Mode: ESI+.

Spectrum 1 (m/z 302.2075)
60.0812 [315] C3H10N+
70.0655 [61] C4H8N+
72.0809 [218] C4H10N+
84.0808 [61] C5H10N+
86.0965 [919] C5H12N+
87.0553 [182] C3H7N2O+
90.9763 [53]
92.1023 [50]
98.0601 [350] C5H8NO+
110.9996 [60]
115.0503 [324] C4H7N2O2+
118.0864 [92] C5H12NO2+
127.0503 [378] C5H7N2O2+
132.1022 [688] C6H14NO2+
143.1180 [474] C7H15N2O+
153.1024 [197] C8H13N2O+
172.0717 [161] C6H10N3O3+
185.1651 [139] C10H21N2O+
189.1234 [457] C8H17N2O3+
190.1268 [96]
197.1292 [104] C10H17N2O2+
199.1080 [252] C9H15N2O3+
243.1339 [276] C11H19N2O4+ (loss of C3H9N)
256.1304 [70]
276.8736 [77]
285.1554 [175]
298.0226 [59]
302.2071 [999] precursor
Annotation: Likely formula C14H27N3O4 ([M+H]+, ion C14H28N3O4+). Confidence 0.78. tR 0.7 min.
Candidates for C14H27N3O4 [M+H]+, with the chance of each: 0.20 Gly-Ile-Ile, CCC(C)C(NC(=O)C(NC(=O)CN)C(C)CC)C(=O)O | 0.11 Ile-Gly-Ile, CCC(C)C(N)C(=O)NCC(=O)NC(C(=O)O)C(C)CC | 0.08 Gly-Leu-Ile, CCC(C)C(NC(=O)C(CC(C)C)NC(=O)CN)C(=O)O | 0.06 Leu-Gly-Ile, CCC(C)C(NC(=O)CNC(=O)C(N)CC(C)C)C(=O)O | 0.05 Ile-Gly-Leu, CCC(C)C(N)C(=O)NCC(=O)NC(CC(C)C)C(=O)O | 0.50 other

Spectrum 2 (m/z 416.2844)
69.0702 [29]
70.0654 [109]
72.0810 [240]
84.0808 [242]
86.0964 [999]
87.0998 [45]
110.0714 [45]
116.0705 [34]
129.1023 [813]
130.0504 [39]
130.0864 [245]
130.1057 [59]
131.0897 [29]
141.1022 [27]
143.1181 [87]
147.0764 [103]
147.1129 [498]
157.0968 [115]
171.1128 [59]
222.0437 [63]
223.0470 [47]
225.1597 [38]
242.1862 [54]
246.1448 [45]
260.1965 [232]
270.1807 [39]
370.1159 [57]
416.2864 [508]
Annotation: Low-mass fragments fit 171.1128 C8H15N2O2+, 157.0968 C7H13N2O2+, 147.1129 C6H15N2O2+, 147.0764 C5H11N2O3+, 143.1181 C7H15N2O+, 130.0864 C6H12NO2+, 129.1023 C6H13N2O+, 86.0964 C5H12N+, 84.0808 C5H10N+, 72.0810 C4H10N+, 70.0654 C4H8N+. tR 0.5 min.

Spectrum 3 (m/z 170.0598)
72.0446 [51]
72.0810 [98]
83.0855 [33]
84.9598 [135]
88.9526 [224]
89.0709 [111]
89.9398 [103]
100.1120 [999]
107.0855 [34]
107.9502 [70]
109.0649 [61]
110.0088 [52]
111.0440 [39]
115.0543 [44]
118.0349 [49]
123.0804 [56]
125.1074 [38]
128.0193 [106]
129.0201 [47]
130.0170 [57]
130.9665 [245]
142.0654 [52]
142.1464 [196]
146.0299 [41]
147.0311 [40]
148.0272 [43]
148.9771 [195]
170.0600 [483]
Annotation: Ion formula C11H8NO+; adduct and structure open. Possibly formed in the source. Much of the strong signal is not assigned to this ion. tR 1.1 min.

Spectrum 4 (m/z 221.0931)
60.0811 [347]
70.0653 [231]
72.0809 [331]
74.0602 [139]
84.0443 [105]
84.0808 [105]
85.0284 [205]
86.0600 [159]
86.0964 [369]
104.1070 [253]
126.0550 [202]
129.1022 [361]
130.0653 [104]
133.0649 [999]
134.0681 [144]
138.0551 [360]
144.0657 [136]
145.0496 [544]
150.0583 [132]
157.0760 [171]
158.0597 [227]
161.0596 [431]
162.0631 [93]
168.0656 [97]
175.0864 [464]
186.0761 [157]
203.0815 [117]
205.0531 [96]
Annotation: Losses from the precursor: H2O to 203.0815. Low-mass fragments fit 168.0656 C8H10NO3+, 158.0597 C10H8NO+, 157.0760 C10H9N2+, 138.0551 C7H8NO2+, 130.0653 C9H8N+, 126.0550 C6H8NO2+, 86.0600 C4H8NO+, 85.0284 C4H5O2+, 84.0808 C5H10N+, 84.0443 C4H6NO+, 74.0602 C3H8NO+, 72.0809 C4H10N+, 70.0653 C4H8N+. tR 0.4 min.

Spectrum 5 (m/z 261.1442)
70.0653 [47] C4H8N+
84.0444 [628] C4H6NO+
86.0965 [999] C5H12N+
102.0549 [193] C4H8NO2+
128.0165 [51]
128.0705 [78] C6H10NO2+
129.0548 [43] C6H9O3+
129.0659 [63] C5H9N2O2+
132.1021 [932] C6H14NO2+
133.1056 [100]
140.0709 [305] C7H10NO2+
141.0662 [100] C6H9N2O2+
141.0740 [46]
154.0865 [54] C8H12NO2+
172.0064 [105]
184.0067 [45]
186.0222 [45]
196.1334 [197]
197.1287 [944] C10H17N2O2+ (loss of CH2O2 + H2O)
198.1322 [95]
202.0167 [43]
214.1440 [456]
215.1472 [105]
216.0324 [226]
225.1235 [111] C11H17N2O3+ (loss of 2 H2O)
230.0116 [52]
243.1337 [778] C11H19N2O4+ (loss of H2O)
244.1372 [102]
Annotation: Tentatively Glu-Leu, CC(C)CC(NC(=O)C(N)CCC(=O)O)C(=O)O or a related isomer (C11H20N2O5, [M+H]+). Likely class: Carboxylic acids and derivatives. Confidence 0.53. tR 0.7 min.
Candidates for C11H20N2O5 [M+H]+, with the chance of each: 0.53 Glu-Leu, CC(C)CC(NC(=O)C(N)CCC(=O)O)C(=O)O | 0.06 glutamylisoleucine, CCC(C)C(NC(=O)C(N)CCC(=O)O)C(=O)O | 0.41 other

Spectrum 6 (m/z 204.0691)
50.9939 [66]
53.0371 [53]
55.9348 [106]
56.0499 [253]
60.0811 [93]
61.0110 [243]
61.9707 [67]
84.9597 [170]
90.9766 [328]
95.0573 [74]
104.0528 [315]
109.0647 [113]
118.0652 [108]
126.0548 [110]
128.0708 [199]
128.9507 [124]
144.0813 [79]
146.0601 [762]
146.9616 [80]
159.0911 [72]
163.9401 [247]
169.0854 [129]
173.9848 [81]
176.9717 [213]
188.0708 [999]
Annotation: Ion formula C8H14NO3S+; adduct and structure open. Another ion of the same compound would help confirm this. Much of the strong signal is not assigned to this ion. tR 1.5 min.

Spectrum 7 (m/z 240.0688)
63.8858 [44]
63.8876 [36]
64.9089 [40]
65.9163 [42]
75.9823 [42]
75.9843 [39]
77.9440 [39]
89.0596 [160]
91.0543 [52] C7H7+
98.0669 [41]
98.9395 [44]
101.0350 [44]
126.8996 [38]
133.0864 [54]
135.0679 [121] C8H9NO+•
136.0759 [187] C8H10NO+
143.0849 [42] C11H11+ (loss of H3NO3S)
151.0213 [999] C8H7OS+ (loss of C3H7NO2)
152.0246 [64]
172.1265 [38]
216.9500 [42]
234.9604 [59]
240.0685 [171] precursor
Annotation: Likely formula C11H13NO3S ([M+H]+, ion C11H14NO3S+). Likely class: Carboxylic acids and derivatives. Confidence 0.77. tR 1.0 min.
Candidates for C11H13NO3S [M+H]+, with the chance of each: 0.17 O=C(O)C1CSC(Cc2ccc(O)cc2)N1 (in silico) | 0.83 other

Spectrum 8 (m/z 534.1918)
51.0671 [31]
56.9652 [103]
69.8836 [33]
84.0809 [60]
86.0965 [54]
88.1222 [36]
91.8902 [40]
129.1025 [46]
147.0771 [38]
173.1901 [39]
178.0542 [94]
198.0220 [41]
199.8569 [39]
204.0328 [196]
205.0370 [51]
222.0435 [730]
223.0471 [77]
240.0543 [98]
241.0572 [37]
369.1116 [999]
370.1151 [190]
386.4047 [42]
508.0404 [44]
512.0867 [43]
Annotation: Low-mass fragments fit 86.0965 C5H12N+, 84.0809 C5H10N+. tR 0.5 min.

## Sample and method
Sample origin: Mus sp.
Acquired on: Q Exactive
This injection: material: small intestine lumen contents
Study: Mice GI lumen contents
